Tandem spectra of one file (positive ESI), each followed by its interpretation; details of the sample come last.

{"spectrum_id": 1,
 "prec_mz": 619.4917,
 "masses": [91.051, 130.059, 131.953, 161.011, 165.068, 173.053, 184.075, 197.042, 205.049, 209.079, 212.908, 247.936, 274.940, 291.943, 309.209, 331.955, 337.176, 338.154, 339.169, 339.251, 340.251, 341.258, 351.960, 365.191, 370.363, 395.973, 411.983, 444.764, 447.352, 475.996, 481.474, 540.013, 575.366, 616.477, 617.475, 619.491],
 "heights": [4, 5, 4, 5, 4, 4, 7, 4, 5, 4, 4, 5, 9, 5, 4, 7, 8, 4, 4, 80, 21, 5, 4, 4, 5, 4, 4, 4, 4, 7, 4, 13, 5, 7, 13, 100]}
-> Ion formula probably C36H68NaO6+. This scan alone may not settle the call. Confidence 0.76. tR 12.1 min.

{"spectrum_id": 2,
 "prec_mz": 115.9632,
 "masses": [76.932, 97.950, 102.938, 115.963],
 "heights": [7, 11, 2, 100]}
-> Reads as inorganic or metal-containing ion. This scan alone may not settle the call. Confidence 0.77. tR 12.2 min.

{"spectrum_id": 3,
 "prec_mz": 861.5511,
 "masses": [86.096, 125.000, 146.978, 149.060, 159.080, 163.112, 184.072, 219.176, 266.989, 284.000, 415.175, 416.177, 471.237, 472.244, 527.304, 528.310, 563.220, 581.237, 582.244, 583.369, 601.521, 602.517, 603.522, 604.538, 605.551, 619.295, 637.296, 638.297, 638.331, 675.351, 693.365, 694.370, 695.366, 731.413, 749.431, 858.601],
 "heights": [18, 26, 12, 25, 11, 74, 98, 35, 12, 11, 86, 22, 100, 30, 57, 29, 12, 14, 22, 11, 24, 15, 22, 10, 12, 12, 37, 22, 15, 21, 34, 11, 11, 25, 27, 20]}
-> By mass alone: 86.096 C5H12N+. No formula scored well. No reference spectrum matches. tR 12.2 min.

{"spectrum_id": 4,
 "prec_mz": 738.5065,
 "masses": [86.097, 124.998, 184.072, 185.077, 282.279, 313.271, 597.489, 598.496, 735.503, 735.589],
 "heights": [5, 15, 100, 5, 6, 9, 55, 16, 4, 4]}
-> Composition C41H73NO8P+; not identified further. Likely class: Glycerophospholipids. This scan alone may not settle the call. Confidence 0.98. tR 12.2 min.

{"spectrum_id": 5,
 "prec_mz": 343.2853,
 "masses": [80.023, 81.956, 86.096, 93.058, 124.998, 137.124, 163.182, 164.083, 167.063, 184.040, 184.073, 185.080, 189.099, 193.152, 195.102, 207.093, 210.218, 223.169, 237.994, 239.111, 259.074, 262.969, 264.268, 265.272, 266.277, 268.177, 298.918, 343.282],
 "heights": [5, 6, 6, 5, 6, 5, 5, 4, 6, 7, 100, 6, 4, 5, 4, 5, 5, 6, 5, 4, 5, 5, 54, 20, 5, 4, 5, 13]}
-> By mass alone: 86.096 C5H12N+. Candidate ion formulas, none certain: C21H35N4+ 0.10. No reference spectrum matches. tR 12.3 min.

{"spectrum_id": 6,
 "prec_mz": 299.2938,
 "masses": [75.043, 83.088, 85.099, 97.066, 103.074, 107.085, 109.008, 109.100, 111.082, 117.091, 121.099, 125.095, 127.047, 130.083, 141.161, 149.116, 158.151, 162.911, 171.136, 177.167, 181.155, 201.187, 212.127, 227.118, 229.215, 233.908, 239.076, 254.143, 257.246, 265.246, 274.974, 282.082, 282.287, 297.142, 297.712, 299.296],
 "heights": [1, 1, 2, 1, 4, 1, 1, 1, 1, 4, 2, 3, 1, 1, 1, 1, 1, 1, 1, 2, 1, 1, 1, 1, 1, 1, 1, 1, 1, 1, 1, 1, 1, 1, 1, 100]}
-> Neutral losses: C3H6 to 257.246. By mass alone: 117.091 C6H13O2+. No formula scored well. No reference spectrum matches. tR 12.5 min.

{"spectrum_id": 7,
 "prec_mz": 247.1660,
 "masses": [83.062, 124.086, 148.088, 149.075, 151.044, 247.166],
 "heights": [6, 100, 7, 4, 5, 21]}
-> Composition C12H19N6+; not identified further. This scan alone may not settle the call. Confidence 0.97. tR 12.5 min.

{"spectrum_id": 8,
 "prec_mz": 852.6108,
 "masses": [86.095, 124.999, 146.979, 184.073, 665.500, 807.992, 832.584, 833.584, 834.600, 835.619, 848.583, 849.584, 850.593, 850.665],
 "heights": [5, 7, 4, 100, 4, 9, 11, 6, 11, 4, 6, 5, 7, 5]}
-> Neutral losses: H2O to 834.600. Likely formula C48H86NO9P ([M+H]+, ion C48H87NO9P+). Likely class: Glycerophospholipids. Confidence 0.81. tR 12.5 min.

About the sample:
Organism: Homo sapiens
Acquired on: maXis 4G
Preparation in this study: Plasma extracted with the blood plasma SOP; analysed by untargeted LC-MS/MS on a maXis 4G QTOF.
Clinical group: liver cirrhosis
Material: blood plasma
Dataset: Nobel twin study blood plasma
